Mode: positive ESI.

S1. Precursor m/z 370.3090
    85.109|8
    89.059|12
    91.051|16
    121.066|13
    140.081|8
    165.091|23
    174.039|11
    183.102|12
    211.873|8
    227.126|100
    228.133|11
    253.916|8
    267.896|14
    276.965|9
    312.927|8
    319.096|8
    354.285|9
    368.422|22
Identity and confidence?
Tentative formulas, best first: C20H40N3O3+ 0.12. By mass alone: 89.059 C4H9O2+. Elutes at 881 s.
